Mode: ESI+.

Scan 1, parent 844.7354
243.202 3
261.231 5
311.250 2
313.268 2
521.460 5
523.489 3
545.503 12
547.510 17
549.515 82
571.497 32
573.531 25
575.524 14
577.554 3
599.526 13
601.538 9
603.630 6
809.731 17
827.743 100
Best ion formula, uncertain: C53H98NO6+. Retention time: 27.0 min.

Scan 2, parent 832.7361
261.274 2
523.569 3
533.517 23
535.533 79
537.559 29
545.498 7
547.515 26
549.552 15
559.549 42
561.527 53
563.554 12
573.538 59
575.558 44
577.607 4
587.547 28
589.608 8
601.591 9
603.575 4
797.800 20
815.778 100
Best ion formula, uncertain: C52H98NO6+. Retention time: 27.1 min.

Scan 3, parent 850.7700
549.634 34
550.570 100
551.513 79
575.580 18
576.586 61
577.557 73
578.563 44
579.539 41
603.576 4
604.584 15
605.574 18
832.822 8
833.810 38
Best ion formula, uncertain: C53H102NO6+. What was isolated is the M+2 isotope of that ion. Retention time: 27.7 min.

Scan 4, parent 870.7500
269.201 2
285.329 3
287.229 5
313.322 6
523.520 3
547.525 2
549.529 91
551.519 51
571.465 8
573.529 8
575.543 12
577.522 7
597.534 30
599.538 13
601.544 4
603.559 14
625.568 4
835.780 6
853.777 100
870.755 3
Best ion formula, uncertain: C55H100NO6+. Retention time: 27.2 min.

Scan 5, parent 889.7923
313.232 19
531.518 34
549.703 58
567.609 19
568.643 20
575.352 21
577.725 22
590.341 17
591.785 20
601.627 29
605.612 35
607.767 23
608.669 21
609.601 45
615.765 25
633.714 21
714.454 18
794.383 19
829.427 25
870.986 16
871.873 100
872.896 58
Best ion formula, uncertain: C55H105N2O6+. Another ion of the same compound would help confirm this. Retention time: 27.8 min.

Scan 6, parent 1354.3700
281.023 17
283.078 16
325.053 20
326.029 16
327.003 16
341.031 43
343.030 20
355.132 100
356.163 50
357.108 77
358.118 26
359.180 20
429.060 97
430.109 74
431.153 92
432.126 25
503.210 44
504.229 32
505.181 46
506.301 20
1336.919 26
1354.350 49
Reads as siloxane background ion. A better scan would help confirm this. Retention time: 26.5 min.

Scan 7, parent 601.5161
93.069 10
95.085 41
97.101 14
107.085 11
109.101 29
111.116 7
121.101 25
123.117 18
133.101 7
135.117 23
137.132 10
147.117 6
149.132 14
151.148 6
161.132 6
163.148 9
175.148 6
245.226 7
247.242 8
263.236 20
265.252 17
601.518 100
Best ion formula, uncertain: C39H69O4+. Retention time: 27.7 min.
Peak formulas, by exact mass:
601.518 C39H69O4+ (precursor)
265.252 C18H33O+
263.236 C18H31O+
247.242 C18H31+
245.226 C18H29+
175.148 C13H19+
163.148 C12H19+
161.132 C12H17+
151.148 C11H19+
149.132 C11H17+
147.117 C11H15+
137.132 C10H17+
135.117 C10H15+
133.101 C10H13+
123.117 C9H15+
121.101 C9H13+
111.116 C8H15+
109.101 C8H13+
107.085 C8H11+
97.101 C7H13+
95.085 C7H11+
93.069 C7H9+

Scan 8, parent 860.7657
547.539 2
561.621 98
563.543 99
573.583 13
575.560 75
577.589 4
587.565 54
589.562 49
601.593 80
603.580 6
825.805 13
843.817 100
Best ion formula, uncertain: C54H102NO6+. Retention time: 27.5 min.

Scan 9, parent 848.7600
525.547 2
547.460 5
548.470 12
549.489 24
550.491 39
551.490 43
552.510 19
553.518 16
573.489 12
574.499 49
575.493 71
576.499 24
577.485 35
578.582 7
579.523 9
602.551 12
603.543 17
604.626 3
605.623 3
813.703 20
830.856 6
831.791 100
Best ion formula, uncertain: C53H100NO6+. What was isolated is the M+2 isotope of that ion. Retention time: 27.4 min.

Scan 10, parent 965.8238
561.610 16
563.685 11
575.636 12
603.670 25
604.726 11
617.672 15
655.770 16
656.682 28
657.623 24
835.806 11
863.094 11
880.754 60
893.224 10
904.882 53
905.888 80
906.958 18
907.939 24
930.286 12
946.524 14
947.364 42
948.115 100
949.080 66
Best ion formula, uncertain: C61H109N2O6+. Another ion of the same compound would help confirm this. Retention time: 27.6 min.

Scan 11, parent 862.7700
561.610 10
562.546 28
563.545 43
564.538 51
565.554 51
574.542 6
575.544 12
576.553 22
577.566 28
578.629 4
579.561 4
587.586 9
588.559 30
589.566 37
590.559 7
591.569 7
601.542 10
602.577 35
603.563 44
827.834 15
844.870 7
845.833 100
Best ion formula, uncertain: C54H102NO6+. What was isolated is the M+2 isotope of that ion. Retention time: 27.6 min.

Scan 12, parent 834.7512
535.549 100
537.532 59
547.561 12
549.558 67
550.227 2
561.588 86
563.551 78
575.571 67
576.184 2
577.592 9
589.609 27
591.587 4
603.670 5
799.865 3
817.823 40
Best ion formula, uncertain: C52H100NO6+. A better scan would help confirm this. Retention time: 27.5 min.

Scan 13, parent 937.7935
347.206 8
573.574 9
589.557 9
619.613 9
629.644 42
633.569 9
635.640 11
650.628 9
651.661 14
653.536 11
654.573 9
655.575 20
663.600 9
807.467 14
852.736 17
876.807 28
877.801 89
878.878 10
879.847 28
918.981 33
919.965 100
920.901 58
Best ion formula, uncertain: C59H105N2O6+. Another ion of the same compound would help confirm this. Retention time: 26.9 min.

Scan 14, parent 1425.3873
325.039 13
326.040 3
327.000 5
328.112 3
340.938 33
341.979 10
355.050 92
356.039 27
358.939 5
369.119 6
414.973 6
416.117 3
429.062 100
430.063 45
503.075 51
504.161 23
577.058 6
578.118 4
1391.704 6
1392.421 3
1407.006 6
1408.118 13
Reads as siloxane background ion. A better scan would help confirm this. Retention time: 26.8 min.

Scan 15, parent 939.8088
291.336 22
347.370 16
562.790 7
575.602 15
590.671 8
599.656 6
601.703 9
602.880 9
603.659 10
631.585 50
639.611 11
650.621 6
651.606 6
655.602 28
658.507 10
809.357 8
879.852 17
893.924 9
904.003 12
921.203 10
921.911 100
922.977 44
Best ion formula, uncertain: C59H107N2O6+. Another ion of the same compound would help confirm this. Retention time: 27.4 min.

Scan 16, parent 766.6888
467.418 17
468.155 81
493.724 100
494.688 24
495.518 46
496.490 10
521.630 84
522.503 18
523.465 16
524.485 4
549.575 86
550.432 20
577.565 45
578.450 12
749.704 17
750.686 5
Best ion formula, uncertain: C47H92NO6+. Some main peaks are unassigned, so the spectrum may be mixed. Retention time: 26.6 min.

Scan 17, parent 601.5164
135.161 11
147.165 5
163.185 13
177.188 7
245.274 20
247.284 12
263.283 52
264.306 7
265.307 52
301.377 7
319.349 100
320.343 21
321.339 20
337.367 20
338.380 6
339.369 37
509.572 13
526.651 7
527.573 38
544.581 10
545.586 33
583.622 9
Best ion formula, uncertain: C39H69O4+. A better scan would help confirm this. Retention time: 27.3 min.

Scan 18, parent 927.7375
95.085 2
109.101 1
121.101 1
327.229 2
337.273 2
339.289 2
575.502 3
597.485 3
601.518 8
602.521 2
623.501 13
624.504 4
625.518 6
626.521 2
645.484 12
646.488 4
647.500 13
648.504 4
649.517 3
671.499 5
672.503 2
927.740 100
Best ion formula, uncertain: C59H100NaO6+. Retention time: 27.2 min.
Peak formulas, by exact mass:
927.740 C59H100NaO6+ (precursor)
671.499 C43H68NaO4+
649.517 C43H69O4+
625.518 C41H69O4+
601.518 C39H69O4+
575.502 C37H67O4+
339.289 C21H39O3+
337.273 C21H37O3+
327.229 C20H32NaO2+
121.101 C9H13+
109.101 C8H13+
95.085 C7H11+

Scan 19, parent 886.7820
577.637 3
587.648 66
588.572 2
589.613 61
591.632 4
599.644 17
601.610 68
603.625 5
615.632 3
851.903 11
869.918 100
Best ion formula, uncertain: C56H104NO6+. A better scan would help confirm this. Retention time: 27.5 min.

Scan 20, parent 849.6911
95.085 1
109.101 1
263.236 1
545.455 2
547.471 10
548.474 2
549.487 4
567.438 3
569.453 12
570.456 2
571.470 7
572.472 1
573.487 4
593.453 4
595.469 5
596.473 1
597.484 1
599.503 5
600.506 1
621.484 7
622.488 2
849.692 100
Best ion formula, uncertain: C53H94NaO6+. Retention time: 26.9 min.
Peak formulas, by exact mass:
849.692 C53H94NaO6+ (precursor)
621.484 C39H66NaO4+
599.503 C39H67O4+
593.453 C37H62NaO4+
573.487 C37H65O4+
549.487 C35H65O4+
547.471 C35H63O4+
545.455 C35H61O4+
263.236 C18H31O+
109.101 C8H13+
95.085 C7H11+

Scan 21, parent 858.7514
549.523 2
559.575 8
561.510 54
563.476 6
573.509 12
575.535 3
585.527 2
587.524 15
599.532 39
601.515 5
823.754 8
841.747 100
Best ion formula, uncertain: C54H100NO6+. Retention time: 27.1 min.
Peak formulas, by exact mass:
841.747 C54H99NO5+•
601.515 C39H69O4+
587.524 C35H71O6+
561.510 C36H67NO3+•

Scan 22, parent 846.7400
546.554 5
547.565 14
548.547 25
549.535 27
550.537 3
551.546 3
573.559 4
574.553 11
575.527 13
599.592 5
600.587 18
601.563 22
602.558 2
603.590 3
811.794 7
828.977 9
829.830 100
Best ion formula, uncertain: C53H98NO6+. What was isolated is the M+2 isotope of that ion. Retention time: 26.8 min.

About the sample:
Acquired on: LTQ Velos ETD
Preparation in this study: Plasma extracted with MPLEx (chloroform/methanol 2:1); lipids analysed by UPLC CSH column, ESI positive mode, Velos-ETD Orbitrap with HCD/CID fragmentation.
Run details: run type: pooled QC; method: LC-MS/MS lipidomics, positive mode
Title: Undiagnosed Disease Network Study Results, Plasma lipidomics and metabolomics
